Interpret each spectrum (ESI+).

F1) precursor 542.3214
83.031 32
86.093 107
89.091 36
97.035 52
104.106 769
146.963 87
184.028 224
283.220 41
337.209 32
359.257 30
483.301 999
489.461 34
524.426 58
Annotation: Tentative composition C26H50NNaO7P+. This ion alone may not settle the call. Eluted at 985 s.

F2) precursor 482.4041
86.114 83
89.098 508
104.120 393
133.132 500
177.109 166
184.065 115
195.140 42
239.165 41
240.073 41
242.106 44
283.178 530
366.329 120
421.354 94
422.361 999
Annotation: Tentative composition C25H56NO7+. A better scan would help confirm this. Eluted at 986 s.

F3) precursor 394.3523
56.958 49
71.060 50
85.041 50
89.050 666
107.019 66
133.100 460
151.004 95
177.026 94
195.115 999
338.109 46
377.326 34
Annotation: The ion is C21H48NO5+. A better scan would help confirm this. Eluted at 986 s.

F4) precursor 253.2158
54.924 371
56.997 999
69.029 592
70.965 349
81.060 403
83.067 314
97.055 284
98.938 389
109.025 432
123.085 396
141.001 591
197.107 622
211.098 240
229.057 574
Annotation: Tentative composition C16H29O2+. Much of the strong signal is not assigned to this ion. Eluted at 986 s.

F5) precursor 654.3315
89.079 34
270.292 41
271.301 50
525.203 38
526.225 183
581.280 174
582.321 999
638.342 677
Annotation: Tentatively CC(C)(C)c1ccc(OP2(=O)OCC3(CO2)COP(=O)(Oc2ccc(C(C)(C)C)cc2C(C)(C)C)OC3)c(C(C)(C)C)c1 or a related isomer (C33H50O8P2, [M+NH4]+). A better scan would help confirm this. Eluted at 989 s.
Candidates for C33H50O8P2 [M+NH4]+, with the chance of each: CC(C)(C)c1ccc(OP2(=O)OCC3(CO2)COP(=O)(Oc2ccc(C(C)(C)C)cc2C(C)(C)C)OC3)c(C(C)(C)C)c1, p=0.36; CC(C)(C)c1cccc(C(C)(C)C)c1OP1(=O)OCC2(CO1)COP(=O)(Oc1c(C(C)(C)C)cccc1C(C)(C)C)OC2 (in silico), p=0.05; something else, p=0.59
Peak assignments: 582.321 C31H52O6P2+•; 581.280 C33H45NO4P2+•

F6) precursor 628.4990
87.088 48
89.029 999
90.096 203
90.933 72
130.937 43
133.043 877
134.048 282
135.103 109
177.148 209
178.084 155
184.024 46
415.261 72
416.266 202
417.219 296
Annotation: The ion is C32H70NO10+. A better scan would help confirm this. Much of the strong signal is not assigned to this ion. Eluted at 990 s.

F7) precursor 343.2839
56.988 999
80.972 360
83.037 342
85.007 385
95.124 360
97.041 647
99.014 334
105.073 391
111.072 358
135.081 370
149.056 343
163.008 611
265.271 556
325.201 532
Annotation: The ion is C20H39O4+. A better scan would help confirm this. Much of the strong signal is not assigned to this ion. Eluted at 991 s.

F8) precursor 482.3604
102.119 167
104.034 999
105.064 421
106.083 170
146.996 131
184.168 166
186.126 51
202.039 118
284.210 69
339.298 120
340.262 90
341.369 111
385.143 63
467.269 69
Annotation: The ion is C24H53NO6P+. A better scan would help confirm this. Eluted at 995 s.

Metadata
Organism: Homo sapiens
MS platform: Orbitrap Eclipse
Sample: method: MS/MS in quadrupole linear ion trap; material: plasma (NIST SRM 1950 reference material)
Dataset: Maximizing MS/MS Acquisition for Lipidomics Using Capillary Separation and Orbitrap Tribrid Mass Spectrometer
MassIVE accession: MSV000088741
